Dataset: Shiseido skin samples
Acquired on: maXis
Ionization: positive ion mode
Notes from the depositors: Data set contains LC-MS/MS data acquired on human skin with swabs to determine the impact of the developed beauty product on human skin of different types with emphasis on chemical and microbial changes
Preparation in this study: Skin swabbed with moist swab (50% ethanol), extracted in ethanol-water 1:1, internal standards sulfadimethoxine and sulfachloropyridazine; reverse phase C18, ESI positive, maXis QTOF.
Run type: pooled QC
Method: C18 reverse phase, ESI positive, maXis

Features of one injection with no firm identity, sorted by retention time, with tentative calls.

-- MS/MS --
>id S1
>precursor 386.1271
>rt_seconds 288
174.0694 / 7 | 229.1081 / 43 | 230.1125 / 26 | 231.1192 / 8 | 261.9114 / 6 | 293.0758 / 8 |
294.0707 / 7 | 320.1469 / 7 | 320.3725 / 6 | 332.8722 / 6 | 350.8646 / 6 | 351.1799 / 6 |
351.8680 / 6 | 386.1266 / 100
C18H20N5O3S+; most likely C18H19N5O3S as [M+H]+. No structure assigned. This scan alone may not settle the call.
Peak assignments: 174.0694 = C6H12N3OS+ | 229.1081 = C12H13N4O+ | 231.1192 = C15H19S+ | 293.0758 = C17H13N2OS+ loss of CH7N3O2 | 294.0707 = C16H12N3OS+ loss of C2H8N2O2 | 386.1266 = C18H20N5O3S+ (precursor)

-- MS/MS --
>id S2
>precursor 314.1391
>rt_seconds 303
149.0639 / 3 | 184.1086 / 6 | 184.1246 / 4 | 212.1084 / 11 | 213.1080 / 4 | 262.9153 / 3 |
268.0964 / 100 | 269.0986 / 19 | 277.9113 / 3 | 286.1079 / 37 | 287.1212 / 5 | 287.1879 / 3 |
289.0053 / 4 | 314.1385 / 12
Likely Coumarin 314, CCOC(=O)c1cc2cc3c4c(c2oc1=O)CCCN4CCC3 (C18H19NO4, [M+H]+).
Structure candidates for C18H19NO4 [M+H]+, most likely first: Coumarin 314, CCOC(=O)c1cc2cc3c4c(c2oc1=O)CCCN4CCC3: 0.87 | something else: 0.13
Peak assignments: 212.1084 = C14H14NO+ | 268.0964 = C16H14NO3+ loss of C2H6O | 286.1079 = C16H16NO4+ loss of C2H4 | 314.1385 = C18H20NO4+ (precursor)

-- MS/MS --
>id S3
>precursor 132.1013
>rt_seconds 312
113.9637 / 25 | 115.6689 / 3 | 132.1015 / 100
The ion is C6H14NO2+. This scan alone may not settle the call.

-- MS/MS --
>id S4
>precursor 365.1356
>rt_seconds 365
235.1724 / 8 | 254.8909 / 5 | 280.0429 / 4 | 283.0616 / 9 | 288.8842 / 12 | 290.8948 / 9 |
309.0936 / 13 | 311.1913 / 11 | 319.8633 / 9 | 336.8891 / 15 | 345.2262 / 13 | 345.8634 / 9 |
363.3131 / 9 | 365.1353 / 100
Best ion formula, uncertain: C20H22NaO5+. This ion alone may not settle the call.

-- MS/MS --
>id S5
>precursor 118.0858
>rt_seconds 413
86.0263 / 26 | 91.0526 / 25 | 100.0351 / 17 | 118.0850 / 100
Best ion formula, uncertain: C5H12NO2+.

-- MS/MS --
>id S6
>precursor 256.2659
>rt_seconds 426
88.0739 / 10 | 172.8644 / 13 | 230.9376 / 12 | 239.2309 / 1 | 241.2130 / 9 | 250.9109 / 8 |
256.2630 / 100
Best ion formula, uncertain: C16H34NO+. This scan alone may not settle the call.

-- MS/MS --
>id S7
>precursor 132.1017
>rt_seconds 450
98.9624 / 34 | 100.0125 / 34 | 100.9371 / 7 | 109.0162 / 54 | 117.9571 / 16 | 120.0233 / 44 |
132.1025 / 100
Best ion formula, uncertain: C6H14NO2+. Some main peaks are unassigned, so the spectrum may be mixed.

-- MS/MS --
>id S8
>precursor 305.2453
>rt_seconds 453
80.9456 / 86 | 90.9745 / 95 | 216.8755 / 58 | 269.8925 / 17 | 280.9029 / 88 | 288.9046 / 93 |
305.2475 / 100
Best ion formula, uncertain: C18H34NaO2+. This ion alone may not settle the call.

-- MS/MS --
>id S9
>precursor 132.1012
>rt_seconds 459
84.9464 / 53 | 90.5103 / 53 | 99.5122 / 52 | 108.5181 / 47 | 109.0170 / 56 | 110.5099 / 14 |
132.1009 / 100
Best ion formula, uncertain: C6H14NO2+. This scan alone may not settle the call. Some main peaks are unassigned, so the spectrum may be mixed.

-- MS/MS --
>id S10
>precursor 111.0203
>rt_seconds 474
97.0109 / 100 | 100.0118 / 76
Best ion formula, uncertain: C2H8O3P+. This scan alone may not settle the call. Some main peaks are unassigned, so the spectrum may be mixed.

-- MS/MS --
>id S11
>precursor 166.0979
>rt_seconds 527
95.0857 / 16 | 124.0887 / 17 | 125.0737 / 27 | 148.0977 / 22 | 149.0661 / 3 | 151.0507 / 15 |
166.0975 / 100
The ion is C8H12N3O+. This scan alone may not settle the call.

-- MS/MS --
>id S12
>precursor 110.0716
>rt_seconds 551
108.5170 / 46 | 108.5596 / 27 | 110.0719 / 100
Best ion formula, uncertain: C5H8N3+. This scan alone may not settle the call.

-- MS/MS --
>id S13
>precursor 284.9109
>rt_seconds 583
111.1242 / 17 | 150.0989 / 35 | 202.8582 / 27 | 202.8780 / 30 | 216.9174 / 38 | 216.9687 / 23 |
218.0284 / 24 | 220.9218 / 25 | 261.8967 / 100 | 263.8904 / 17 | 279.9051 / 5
Likely inorganic or metal-containing ion. This scan alone may not settle the call.

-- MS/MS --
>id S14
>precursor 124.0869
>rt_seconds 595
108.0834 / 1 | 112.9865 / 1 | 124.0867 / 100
The ion is C6H10N3+. Possibly formed in the source.

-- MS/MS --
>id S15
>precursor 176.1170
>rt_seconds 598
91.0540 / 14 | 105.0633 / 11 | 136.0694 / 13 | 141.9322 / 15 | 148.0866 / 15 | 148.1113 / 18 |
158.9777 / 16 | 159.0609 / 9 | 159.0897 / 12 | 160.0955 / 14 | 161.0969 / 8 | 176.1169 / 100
The ion is C10H14N3+. This scan alone may not settle the call.

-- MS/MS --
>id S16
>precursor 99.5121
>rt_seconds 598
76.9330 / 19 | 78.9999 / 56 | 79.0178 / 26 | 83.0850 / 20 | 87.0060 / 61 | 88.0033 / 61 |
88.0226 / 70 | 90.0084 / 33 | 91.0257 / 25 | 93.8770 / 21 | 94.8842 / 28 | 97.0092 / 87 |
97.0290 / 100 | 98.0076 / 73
Unassigned.

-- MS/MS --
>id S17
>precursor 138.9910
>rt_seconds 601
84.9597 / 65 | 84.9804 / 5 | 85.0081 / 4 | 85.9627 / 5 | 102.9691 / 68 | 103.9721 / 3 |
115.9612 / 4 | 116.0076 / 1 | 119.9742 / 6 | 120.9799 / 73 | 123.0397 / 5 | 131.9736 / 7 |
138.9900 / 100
Reads as calcium adduct ion (CaCH7O5+).
